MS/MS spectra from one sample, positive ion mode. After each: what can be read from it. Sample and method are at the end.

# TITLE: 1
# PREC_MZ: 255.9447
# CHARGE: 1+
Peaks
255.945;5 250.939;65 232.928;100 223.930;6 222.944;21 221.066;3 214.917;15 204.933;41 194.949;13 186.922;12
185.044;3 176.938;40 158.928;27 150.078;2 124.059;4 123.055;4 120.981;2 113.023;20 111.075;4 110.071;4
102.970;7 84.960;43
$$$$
Likely inorganic or metal-containing ion. RT 47 s.

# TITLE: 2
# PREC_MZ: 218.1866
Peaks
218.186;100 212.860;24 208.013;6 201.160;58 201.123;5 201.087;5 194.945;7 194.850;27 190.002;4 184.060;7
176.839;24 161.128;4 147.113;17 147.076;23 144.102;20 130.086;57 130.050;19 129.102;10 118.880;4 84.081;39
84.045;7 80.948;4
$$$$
Ion C10H24N3O2+, likely [M+H]+ of C10H23N3O2; structure open. RT 38 s.
Peaks:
- 84.045 C4H6NO+
- 84.081 C5H10N+
- 129.102 C6H13N2O+ (C4H11NO lost)
- 130.086 C6H12NO2+ (C4H12N2 lost)
- 144.102 C7H14NO2+ (C3H10N2 lost)
- 147.113 C6H15N2O2+ (C4H9N lost)
- 161.128 C7H17N2O2+ (C3H7N lost)
- 201.160 C10H21N2O2+ (NH3 lost)
- 218.186 C10H24N3O2+ precursor
Chance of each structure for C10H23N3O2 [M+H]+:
- N-[4-(3-aminopropylamino)butyl]-2-methoxyacetamide, COCC(=O)NCCCCNCCCN, p=0.19
- N-[3-(4-aminobutylamino)propyl]-2-methoxyacetamide, COCC(=O)NCCCNCCCCN, p=0.06
- N-(4-aminobutyl)-N-(3-aminopropyl)-2-methoxyacetamide, COCC(=O)N(CCCN)CCCCN, p=0.04
- none of these, p=0.71

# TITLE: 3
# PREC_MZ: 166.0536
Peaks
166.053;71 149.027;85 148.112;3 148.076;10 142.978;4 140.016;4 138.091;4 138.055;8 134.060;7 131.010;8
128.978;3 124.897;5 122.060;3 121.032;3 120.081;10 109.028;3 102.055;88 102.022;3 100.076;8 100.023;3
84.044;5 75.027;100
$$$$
[M+H]+ of C5H11NO3S, probably Methionine sulfoxide, C[S+]([O-])CCC(N)C(=O)O. RT 43 s.
Peaks:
- 75.027 C3H7S+ (C2H5NO3 lost)
- 84.044 C4H6NO+ (CH6O2S lost)
- 100.076 C5H10NO+ (H2O2S lost)
- 102.055 C4H8NO2+ (CH4OS lost)
- 149.027 C5H9O3S+ (NH3 lost)
- 166.053 C5H12NO3S+ precursor
Chance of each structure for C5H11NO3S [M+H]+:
- Methionine sulfoxide, C[S+]([O-])CCC(N)C(=O)O, p=0.84
- none of these, p=0.16

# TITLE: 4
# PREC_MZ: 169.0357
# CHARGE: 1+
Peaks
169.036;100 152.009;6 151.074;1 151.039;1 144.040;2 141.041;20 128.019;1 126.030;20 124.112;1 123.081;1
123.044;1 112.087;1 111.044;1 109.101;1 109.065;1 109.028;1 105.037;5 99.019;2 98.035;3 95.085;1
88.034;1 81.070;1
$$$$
Tentatively Uric acid, O=c1[nH]c(=O)c2[nH]c(O)nc2[nH]1 or a related isomer (C5H4N4O3, [M+H]+). RT 54 s.
Peaks:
- 98.035 C3H4N3O+ (C2HNO2 lost)
- 99.019 C3H3N2O2+ (C2H2N2O lost)
- 126.030 C4H4N3O2+ (HNCO lost)
- 141.041 C4H5N4O2+ (CO lost)
- 169.036 C5H5N4O3+ precursor
Chance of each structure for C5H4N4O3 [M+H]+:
- Uric acid, O=c1[nH]c(=O)c2[nH]c(O)nc2[nH]1, p=0.25
- 7-oxido-3,7-dihydropurin-7-ium-2,6-dione, O=c1[nH]c2c(c(=O)[nH]1)[NH+]([O-])C=N2, p=0.03
- none of these, p=0.72

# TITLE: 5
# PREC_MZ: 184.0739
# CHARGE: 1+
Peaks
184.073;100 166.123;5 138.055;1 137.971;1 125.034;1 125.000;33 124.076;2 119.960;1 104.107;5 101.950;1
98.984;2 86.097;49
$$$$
Ion formula probably C5H15NO4P+. The call may need more than this one scan. RT 41 s.
Peaks:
- 86.097 C5H12N+ (H3PO4 lost)
- 98.984 H4O4P+ (C5H11N lost)
- 104.107 C5H14NO+ (HPO3 lost)
- 125.000 C2H6O4P+ (C3H9N lost)
- 184.073 C5H15NO4P+ precursor

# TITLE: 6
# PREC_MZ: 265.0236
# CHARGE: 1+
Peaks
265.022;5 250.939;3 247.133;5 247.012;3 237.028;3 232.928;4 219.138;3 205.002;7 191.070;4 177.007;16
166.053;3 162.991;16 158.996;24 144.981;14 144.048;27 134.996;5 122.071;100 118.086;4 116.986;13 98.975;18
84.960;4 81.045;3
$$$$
Probably not a sample metabolite as such: calcium adduct ion, CaC7H13O8+. A better scan would help confirm this. RT 50 s.

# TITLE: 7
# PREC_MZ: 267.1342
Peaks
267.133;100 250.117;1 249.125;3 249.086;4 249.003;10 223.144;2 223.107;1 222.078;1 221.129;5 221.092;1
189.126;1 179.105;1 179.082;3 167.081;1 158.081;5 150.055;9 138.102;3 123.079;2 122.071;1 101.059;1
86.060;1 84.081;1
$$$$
The ion is C13H19N2O4+. RT 68 s.
Peaks:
- 84.081 C5H10N+
- 86.060 C4H8NO+
- 101.059 C5H9O2+
- 150.055 C8H8NO2+
- 158.081 C7H12NO3+
- 167.081 C8H11N2O2+
- 179.082 C9H11N2O2+ (C4H8O2 lost)
- 221.092 C11H13N2O3+ (C2H6O lost)
- 221.129 C12H17N2O2+ (CH2O2 lost)
- 223.107 C11H15N2O3+ (C2H4O lost)
- 223.144 C12H19N2O2+ (CO2 lost)
- 267.133 C13H19N2O4+ precursor

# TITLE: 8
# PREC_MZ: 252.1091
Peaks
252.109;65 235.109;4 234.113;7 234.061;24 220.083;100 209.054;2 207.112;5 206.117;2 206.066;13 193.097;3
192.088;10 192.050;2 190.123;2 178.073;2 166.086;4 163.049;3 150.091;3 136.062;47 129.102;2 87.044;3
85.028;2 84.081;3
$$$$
Ion C10H14N5O3+, likely [M+H]+ of C10H13N5O3; structure open. RT 82 s.
Peaks:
- 136.062 C5H6N5+
- 192.088 C8H10N5O+ (C2H4O2 lost)
- 206.066 C8H8N5O2+ (C2H6O lost)
- 220.083 C9H10N5O2+ (CH4O lost)
- 252.109 C10H14N5O3+ precursor
Chance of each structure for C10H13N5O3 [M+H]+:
- Deoxyadenosine, Nc1ncnc2c1ncn2C1CC(O)C(CO)O1, p=0.20
- cordycepin, Nc1ncnc2c1ncn2C1OC(CO)CC1O, p=0.11
- 5'-deoxyadenosine, CC1OC(n2cnc3c(N)ncnc32)C(O)C1O, p=0.05
- Oxetanocin A, Nc1ncnc2c1ncn2C1OC(CO)C1CO, p=0.05
- none of these, p=0.59

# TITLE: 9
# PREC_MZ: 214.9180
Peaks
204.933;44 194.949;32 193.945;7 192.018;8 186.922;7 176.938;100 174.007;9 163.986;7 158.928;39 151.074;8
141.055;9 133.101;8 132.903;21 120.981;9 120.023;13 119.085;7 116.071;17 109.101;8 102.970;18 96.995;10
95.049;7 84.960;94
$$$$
Likely inorganic or metal-containing ion. A better scan would help confirm this. RT 47 s.

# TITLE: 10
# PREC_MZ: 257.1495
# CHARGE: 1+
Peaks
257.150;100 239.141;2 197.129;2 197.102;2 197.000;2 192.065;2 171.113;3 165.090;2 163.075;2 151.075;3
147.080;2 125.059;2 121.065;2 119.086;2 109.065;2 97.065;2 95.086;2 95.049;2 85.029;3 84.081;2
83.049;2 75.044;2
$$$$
Ion formula probably C12H21N2O4+. A better scan would help confirm this. RT 78 s.
Peaks:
- 75.044 C3H7O2+
- 83.049 C5H7O+
- 84.081 C5H10N+
- 85.029 C4H5O2+
- 95.049 C6H7O+
- 95.086 C7H11+
- 97.065 C6H9O+
- 109.065 C7H9O+
- 119.086 C9H11+
- 121.065 C8H9O+
- 125.059 C7H9O2+
- 147.080 C10H11O+
- 151.075 C9H11O2+
- 163.075 C10H11O2+ (C2H10N2O2 lost)
- 165.090 C10H13O2+ (C2H8N2O2 lost)
- 171.113 C8H15N2O2+ (C4H6O2 lost)
- 197.129 C10H17N2O2+ (C2H4O2 lost)
- 257.150 C12H21N2O4+ precursor

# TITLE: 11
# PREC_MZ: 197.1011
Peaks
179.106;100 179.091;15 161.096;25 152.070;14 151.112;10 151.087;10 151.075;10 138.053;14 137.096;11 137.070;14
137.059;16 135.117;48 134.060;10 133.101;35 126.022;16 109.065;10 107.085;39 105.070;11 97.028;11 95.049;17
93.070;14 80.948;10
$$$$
The ion is C6H14N4NaO2+. Another ion of the same compound would help confirm this. Much of the strong signal is not assigned to this ion. RT 39 s.

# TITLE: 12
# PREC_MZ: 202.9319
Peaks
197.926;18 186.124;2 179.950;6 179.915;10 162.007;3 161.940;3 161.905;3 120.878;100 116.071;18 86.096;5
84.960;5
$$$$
Likely inorganic or metal-containing ion. RT 46 s.

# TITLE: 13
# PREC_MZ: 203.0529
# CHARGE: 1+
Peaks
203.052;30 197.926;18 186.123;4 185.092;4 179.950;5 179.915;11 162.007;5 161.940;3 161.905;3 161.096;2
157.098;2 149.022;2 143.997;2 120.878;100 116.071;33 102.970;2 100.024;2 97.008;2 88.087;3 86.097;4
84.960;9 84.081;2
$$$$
Ion formula probably C6H12NaO6+. The call may need more than this one scan. Much of the strong signal is not assigned to this ion. RT 47 s.

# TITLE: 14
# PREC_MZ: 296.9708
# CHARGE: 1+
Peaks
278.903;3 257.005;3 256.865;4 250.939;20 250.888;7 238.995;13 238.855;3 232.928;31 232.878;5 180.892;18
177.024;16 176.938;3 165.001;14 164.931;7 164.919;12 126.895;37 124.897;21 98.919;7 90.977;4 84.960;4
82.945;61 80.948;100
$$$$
Likely inorganic or metal-containing ion. RT 37 s.

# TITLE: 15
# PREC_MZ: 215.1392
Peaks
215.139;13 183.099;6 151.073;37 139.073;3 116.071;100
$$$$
Ion C10H19N2O3+, likely [M+H]+ of C10H18N2O3; structure open. RT 82 s.
Peaks:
- 116.071 C5H10NO2+ (C5H9NO lost)
- 215.139 C10H19N2O3+ precursor
Chance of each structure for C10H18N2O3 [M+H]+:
- 1-[2-(propan-2-ylamino)acetyl]pyrrolidine-2-carboxylic acid, CC(C)NCC(=O)N1CCCC1C(=O)O, p=0.08
- Valylproline, CC(C)C(N)C(=O)N1CCCC1C(=O)O, p=0.05
- none of these, p=0.87

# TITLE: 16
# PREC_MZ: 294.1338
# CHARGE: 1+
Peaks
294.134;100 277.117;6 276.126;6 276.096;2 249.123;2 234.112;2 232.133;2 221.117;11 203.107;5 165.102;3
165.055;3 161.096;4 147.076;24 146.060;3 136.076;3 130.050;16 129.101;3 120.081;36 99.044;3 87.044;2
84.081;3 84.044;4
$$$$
Ion C15H20NO5+, likely [M+H]+ of C15H19NO5; structure open. Class: Carboxylic acids and derivatives. RT 71 s.
Peaks:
- 84.044 C4H6NO+
- 84.081 C5H10N+
- 87.044 C4H7O2+
- 99.044 C5H7O2+
- 120.081 C8H10N+
- 130.050 C5H8NO3+
- 136.076 C8H10NO+
- 146.060 C9H8NO+
- 161.096 C11H13O+
- 165.055 C9H9O3+
- 203.107 C13H15O2+ (C2H5NO3 lost)
- 221.117 C13H17O3+ (C2H3NO2 lost)
- 232.133 C14H18NO2+ (CH2O3 lost)
- 234.112 C13H16NO3+ (C2H4O2 lost)
- 294.134 C15H20NO5+ precursor

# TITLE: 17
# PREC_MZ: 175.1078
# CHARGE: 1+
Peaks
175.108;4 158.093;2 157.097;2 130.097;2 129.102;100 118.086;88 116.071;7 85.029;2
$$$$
Tentatively Gly-Val, CC(C)C(NC(=O)CN)C(=O)O or a related isomer (C7H14N2O3, [M+H]+). RT 59 s.
Peaks:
- 116.071 C5H10NO2+ (C2H5NO lost)
- 118.086 C5H12NO2+ (C2H3NO lost)
- 129.102 C6H13N2O+ (CH2O2 lost)
- 175.108 C7H15N2O3+ precursor
Chance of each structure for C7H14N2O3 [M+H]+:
- Gly-Val, CC(C)C(NC(=O)CN)C(=O)O, p=0.61
- none of these, p=0.39

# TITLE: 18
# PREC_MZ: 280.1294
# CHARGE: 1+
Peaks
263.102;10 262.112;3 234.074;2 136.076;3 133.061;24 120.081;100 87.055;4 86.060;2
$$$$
[M+H]+ of C13H17N3O4; probably Phe-Asn, NC(=O)CC(NC(=O)C(N)Cc1ccccc1)C(=O)O or a near isomer. Class: Carboxylic acids and derivatives. RT 65 s.
Peaks:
- 120.081 C8H10N+
- 133.061 C4H9N2O3+
- 263.102 C13H15N2O4+ (NH3 lost)
Chance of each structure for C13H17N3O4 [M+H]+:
- Phe-Asn, NC(=O)CC(NC(=O)C(N)Cc1ccccc1)C(=O)O, p=0.70
- none of these, p=0.30

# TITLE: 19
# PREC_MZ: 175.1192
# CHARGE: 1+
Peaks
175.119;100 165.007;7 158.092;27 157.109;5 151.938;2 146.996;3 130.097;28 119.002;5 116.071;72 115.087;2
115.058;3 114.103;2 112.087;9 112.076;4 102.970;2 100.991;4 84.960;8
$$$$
[M+H]+ of C6H14N4O2; best candidate, uncertain: Arginine, NC(N)=NCCCC(N)C(=O)O. RT 50 s.
Peaks:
- 112.087 C5H10N3+ (CH5NO2 lost)
- 116.071 C5H10NO2+ (CH5N3 lost)
- 130.097 C5H12N3O+ (CH3NO lost)
- 157.109 C6H13N4O+ (H2O lost)
- 158.092 C6H12N3O2+ (NH3 lost)
- 175.119 C6H15N4O2+ precursor
Chance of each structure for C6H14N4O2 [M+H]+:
- Arginine, NC(N)=NCCCC(N)C(=O)O, p=0.57
- 2-amino-4-[carbamimidoyl(methyl)amino]butanoic acid, CN(CCC(N)C(=O)O)C(=N)N, p=0.04
- none of these, p=0.39

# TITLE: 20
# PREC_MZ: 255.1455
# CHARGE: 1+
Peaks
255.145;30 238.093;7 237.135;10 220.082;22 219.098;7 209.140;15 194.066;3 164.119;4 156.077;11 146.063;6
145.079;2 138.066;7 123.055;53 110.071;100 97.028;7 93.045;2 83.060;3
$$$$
Tentatively histidyl-dl-valine, CC(C)C(NC(=O)C(N)Cc1cnc[nH]1)C(=O)O or a related isomer (C11H18N4O3, [M+H]+). RT 51 s.
Peaks:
- 97.028 C5H5O2+
- 110.071 C5H8N3+
- 123.055 C6H7N2O+
- 138.066 C6H8N3O+
- 156.077 C6H10N3O2+ (C5H9NO lost)
- 164.119 C9H14N3+ (C2H5NO3 lost)
- 209.140 C10H17N4O+ (CH2O2 lost)
- 237.135 C11H17N4O2+ (H2O lost)
- 255.145 C11H19N4O3+ precursor

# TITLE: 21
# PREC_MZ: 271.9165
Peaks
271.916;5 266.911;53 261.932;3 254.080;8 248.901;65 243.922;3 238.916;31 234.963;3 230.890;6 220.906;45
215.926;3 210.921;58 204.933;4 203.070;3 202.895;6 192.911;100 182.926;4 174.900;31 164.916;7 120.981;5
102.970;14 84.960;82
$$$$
Likely inorganic or metal-containing ion. RT 34 s.

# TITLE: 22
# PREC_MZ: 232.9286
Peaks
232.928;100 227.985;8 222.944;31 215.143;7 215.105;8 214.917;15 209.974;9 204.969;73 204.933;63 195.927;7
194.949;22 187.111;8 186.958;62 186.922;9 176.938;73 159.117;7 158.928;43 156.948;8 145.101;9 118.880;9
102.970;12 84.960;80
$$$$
Likely inorganic or metal-containing ion. RT 48 s.

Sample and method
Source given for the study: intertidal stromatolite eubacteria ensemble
MS platform: Q Exactive
Run details: setting: stromatolite barrage pool; material: pool water (dissolved organic matter); site: S10; method: C18 reverse phase, positive ESI, Q Exactive
Data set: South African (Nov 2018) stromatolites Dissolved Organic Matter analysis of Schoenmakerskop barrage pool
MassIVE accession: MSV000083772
